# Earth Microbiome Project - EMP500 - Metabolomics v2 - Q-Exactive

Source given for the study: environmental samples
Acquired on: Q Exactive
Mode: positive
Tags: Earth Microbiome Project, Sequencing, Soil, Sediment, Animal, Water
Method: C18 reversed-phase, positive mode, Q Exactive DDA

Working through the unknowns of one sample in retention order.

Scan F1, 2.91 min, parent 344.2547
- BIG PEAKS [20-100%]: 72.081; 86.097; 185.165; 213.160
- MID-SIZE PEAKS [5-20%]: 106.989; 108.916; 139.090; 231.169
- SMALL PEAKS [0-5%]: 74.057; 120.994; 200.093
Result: [M+H]+ of C17H33N3O4; a weak lead is Val-Leu-Ile, CCC(C)C(NC(=O)C(CC(C)C)NC(=O)C(N)C(C)C)C(=O)O or something close to it. Likely class: Polypeptides.
Annotated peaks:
m/z 213.160 C11H21N2O2+
m/z 200.093 C9H14NO4+
m/z 185.165 C10H21N2O+
m/z 86.097 C5H12N+
m/z 72.081 C4H10N+
Ranked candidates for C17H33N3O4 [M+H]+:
Val-Ile-Ile, CCC(C)C(NC(=O)C(NC(=O)C(N)C(C)C)C(C)CC)C(=O)O (6%)
Val-Ile-Leu, CCC(C)C(NC(=O)C(N)C(C)C)C(=O)NC(CC(C)C)C(=O)O (4%)
Val-Leu-Ile, CCC(C)C(NC(=O)C(CC(C)C)NC(=O)C(N)C(C)C)C(=O)O (3%)
not listed (87%)

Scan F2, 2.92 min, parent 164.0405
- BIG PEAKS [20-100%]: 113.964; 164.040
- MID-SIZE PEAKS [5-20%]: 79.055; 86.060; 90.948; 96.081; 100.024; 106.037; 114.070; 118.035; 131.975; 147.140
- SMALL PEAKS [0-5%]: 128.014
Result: Losses from the precursor: CH2O2 to 118.035, CH2O2 + H2O to 100.024. No formula scored well. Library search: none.

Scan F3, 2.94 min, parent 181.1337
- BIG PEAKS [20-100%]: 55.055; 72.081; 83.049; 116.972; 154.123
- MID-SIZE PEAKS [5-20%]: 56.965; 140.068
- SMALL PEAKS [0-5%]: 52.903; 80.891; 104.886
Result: Likely formula C10H16N2O ([M+H]+, ion C10H17N2O+).
Annotated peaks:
m/z 154.123 C9H16NO+ loss of HCN
m/z 83.049 C5H7O+ loss of C5H10N2
m/z 72.081 C4H10N+
m/z 55.055 C4H7+

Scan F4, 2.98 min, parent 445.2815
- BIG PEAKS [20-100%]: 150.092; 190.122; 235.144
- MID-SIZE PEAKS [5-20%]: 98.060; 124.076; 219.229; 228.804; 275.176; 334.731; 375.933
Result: Tentative formulas, best first: C24H37N4O4+ 0.53. If right, neutral C24H36N4O4, [M+H]+. Assuming C24H37N4O4+: peaks explained: 275.176 C16H23N2O2+, 235.144 C13H19N2O2+, 190.122 C12H16NO+, 150.092 C9H12NO+, 124.076 C7H10NO+, 98.060 C5H8NO+. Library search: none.

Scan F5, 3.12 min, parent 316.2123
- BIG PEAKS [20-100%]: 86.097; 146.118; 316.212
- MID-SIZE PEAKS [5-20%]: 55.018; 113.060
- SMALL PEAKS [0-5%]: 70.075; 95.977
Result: Likely formula C16H29NO5 ([M+H]+, ion C16H30NO5+). A better scan would help confirm this.
Annotated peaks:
m/z 316.212 C16H30NO5+ (precursor)
m/z 146.118 C7H16NO2+
m/z 113.060 C6H9O2+
m/z 86.097 C5H12N+
m/z 55.018 C3H3O+
Ranked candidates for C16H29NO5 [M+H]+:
CC(C)CC(NC(=O)CCCCCCCCC(=O)O)C(=O)O (in silico) (8%)
CCC(C)C(NC(=O)CCCCCCCCC(=O)O)C(=O)O (in silico) (4%)
not listed (88%)

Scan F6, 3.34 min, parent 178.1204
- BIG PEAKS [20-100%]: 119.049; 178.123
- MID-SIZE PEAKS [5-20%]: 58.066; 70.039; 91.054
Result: Likely formula C11H15NO ([M+H]+, ion C11H16NO+).
Annotated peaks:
m/z 178.123 C11H16NO+ (precursor)
m/z 119.049 C8H7O+ loss of C3H9N
m/z 91.054 C7H7+ loss of C4H9NO
m/z 58.066 C3H8N+

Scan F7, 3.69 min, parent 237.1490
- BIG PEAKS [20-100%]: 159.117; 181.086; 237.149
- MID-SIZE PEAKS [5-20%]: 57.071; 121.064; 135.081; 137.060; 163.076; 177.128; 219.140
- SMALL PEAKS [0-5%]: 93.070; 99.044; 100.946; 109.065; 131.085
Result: Likely formula C14H20O3 ([M+H]+, ion C14H21O3+).
Annotated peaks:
m/z 237.149 C14H21O3+ (precursor)
m/z 181.086 C10H13O3+ loss of C4H8
m/z 177.128 C12H17O+ loss of C2H4O2
m/z 163.076 C10H11O2+ loss of C4H10O
m/z 159.117 C12H15+ loss of C2H6O3
m/z 137.060 C8H9O2+
m/z 135.081 C9H11O+
m/z 131.085 C10H11+
m/z 121.064 C8H9O+
m/z 109.065 C7H9O+
m/z 99.044 C5H7O2+
m/z 93.070 C7H9+
m/z 57.071 C4H9+

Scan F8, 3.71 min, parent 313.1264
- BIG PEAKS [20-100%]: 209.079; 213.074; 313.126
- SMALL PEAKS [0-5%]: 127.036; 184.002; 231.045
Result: Tentatively COC(=O)CC(C)OC(=O)CC(C)OC(=O)CC(C)O (C13H22O7, [M+Na]+).
Annotated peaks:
m/z 313.126 C13H22NaO7+ (precursor)
m/z 213.074 C8H14NaO5+
m/z 209.079 C9H14NaO4+
m/z 127.036 C4H8NaO3+
Ranked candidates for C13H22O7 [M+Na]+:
COC(=O)CC(C)OC(=O)CC(C)OC(=O)CC(C)O (61%)
not listed (39%)

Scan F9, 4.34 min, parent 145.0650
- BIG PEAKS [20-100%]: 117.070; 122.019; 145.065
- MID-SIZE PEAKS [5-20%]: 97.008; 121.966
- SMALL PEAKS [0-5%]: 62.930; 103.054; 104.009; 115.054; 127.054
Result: The ion is C10H9O+. A better scan would help confirm this.

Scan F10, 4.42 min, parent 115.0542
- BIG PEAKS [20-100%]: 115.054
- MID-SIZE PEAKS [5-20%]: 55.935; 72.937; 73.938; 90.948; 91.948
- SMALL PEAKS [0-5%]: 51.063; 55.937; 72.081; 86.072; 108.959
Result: Likely inorganic or metal-containing ion.

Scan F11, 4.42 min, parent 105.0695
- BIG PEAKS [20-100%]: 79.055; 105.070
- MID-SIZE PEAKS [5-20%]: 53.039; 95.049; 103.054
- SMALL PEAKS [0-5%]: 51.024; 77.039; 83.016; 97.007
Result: The ion is C8H9+.

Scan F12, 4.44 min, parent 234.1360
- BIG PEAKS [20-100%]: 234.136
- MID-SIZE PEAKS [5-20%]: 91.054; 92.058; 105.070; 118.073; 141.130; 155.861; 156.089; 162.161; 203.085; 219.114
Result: The ion is C18H17+. What was isolated is the M+1 isotope of that ion.

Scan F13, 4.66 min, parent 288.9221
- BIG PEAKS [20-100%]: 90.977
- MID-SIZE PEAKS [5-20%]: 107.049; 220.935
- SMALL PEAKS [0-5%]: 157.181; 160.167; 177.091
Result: Likely inorganic or metal-containing ion.

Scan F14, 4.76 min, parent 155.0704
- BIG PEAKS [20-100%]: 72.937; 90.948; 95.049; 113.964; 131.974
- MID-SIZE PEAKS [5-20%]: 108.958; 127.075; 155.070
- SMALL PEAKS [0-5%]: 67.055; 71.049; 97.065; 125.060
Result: The ion is C8H11O3+. Some main peaks are unassigned, so the spectrum may be mixed.

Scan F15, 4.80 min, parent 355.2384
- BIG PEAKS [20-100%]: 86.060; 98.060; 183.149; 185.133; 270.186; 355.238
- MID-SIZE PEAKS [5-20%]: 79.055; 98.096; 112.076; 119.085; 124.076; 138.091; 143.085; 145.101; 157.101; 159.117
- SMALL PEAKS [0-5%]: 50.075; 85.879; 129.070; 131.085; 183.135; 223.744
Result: Ion formula probably C22H31N2O2+.
Annotated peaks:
m/z 355.238 C22H31N2O2+ (precursor)
m/z 270.186 C18H24NO+ loss of C4H7NO
m/z 185.133 C14H17+
m/z 183.149 C10H19N2O+
m/z 159.117 C12H15+
m/z 157.101 C12H13+
m/z 145.101 C11H13+
m/z 143.085 C11H11+
m/z 138.091 C8H12NO+
m/z 131.085 C10H11+
m/z 129.070 C10H9+
m/z 124.076 C7H10NO+
m/z 119.085 C9H11+
m/z 112.076 C6H10NO+
m/z 98.096 C6H12N+
m/z 98.060 C5H8NO+
m/z 86.060 C4H8NO+
m/z 79.055 C6H7+

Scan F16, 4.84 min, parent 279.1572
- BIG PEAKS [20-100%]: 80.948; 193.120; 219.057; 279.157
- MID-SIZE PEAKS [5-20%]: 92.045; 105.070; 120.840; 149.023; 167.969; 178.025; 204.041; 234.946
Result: The ion is C14H24NaO4+. A better scan would help confirm this.

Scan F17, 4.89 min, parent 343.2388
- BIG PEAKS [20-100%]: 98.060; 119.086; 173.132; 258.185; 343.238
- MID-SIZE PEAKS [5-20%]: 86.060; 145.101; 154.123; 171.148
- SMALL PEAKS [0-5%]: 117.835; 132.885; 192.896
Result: Tentative formulas, best first: C21H31N2O2+ 0.63. If right, neutral C21H30N2O2, [M+H]+. Assuming C21H31N2O2+: assigned ions: 258.185 C17H24NO+, 173.132 C13H17+, 154.123 C9H16NO+, 145.101 C11H13+, 119.086 C9H11+, 98.060 C5H8NO+, 86.060 C4H8NO+. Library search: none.

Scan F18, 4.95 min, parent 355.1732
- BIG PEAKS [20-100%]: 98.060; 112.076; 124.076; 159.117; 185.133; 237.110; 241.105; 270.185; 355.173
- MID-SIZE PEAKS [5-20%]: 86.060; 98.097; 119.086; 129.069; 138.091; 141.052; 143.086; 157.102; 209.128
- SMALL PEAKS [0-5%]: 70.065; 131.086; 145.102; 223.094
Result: Likely formula C16H28O7 ([M+Na]+, ion C16H28NaO7+).
Annotated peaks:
m/z 355.173 C16H28NaO7+ (precursor)
m/z 241.105 C10H18NaO5+
m/z 237.110 C11H18NaO4+
m/z 185.133 C14H17+
m/z 159.117 C12H15+
m/z 157.102 C12H13+
m/z 145.102 C11H13+
m/z 143.086 C11H11+
m/z 141.052 C5H10NaO3+
m/z 131.086 C10H11+
m/z 129.069 C10H9+
m/z 119.086 C9H11+
Ranked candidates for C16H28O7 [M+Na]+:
COC(=O)C(OC(=O)C(OC(=O)C(O)C(C)C)C(C)C)C(C)C (17%)
not listed (83%)

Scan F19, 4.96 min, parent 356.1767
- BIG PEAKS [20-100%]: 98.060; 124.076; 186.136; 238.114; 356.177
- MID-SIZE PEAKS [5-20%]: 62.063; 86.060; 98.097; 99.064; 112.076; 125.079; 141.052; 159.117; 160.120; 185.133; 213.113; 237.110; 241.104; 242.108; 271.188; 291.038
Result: Ion formula probably C16H28NaO7+. What was isolated is the M+1 isotope of that ion.

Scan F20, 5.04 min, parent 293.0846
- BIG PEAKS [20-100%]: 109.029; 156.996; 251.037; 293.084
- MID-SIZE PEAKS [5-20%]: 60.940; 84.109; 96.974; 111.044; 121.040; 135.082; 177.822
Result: [M+H]+ of C15H16O4S, probably 4-((4-Isopropoxyphenyl)sulfonyl)phenol, CC(C)Oc1ccc(S(=O)(=O)c2ccc(O)cc2)cc1. Likely class: Benzene and substituted derivatives.
Annotated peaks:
m/z 293.084 C15H17O4S+ (precursor)
m/z 251.037 C12H11O4S+ loss of C3H6
m/z 156.996 C6H5O3S+ (piece *S(=O)(=O)c1ccc(O)cc1)
m/z 111.044 C6H7O2+
m/z 109.029 C6H5O2+
m/z 96.974 C4HOS+
Ranked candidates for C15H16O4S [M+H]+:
4-((4-Isopropoxyphenyl)sulfonyl)phenol, CC(C)Oc1ccc(S(=O)(=O)c2ccc(O)cc2)cc1 (90%)
not listed (10%)

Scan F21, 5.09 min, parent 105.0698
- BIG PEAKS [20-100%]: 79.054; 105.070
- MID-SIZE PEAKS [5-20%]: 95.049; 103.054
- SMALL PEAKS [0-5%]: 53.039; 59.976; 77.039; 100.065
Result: The ion is C8H9+.

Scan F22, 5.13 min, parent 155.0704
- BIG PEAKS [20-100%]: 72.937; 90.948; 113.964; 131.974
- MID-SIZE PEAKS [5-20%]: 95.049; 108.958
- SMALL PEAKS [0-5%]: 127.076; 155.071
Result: The ion is C8H11O3+. Some main peaks are unassigned, so the spectrum may be mixed.
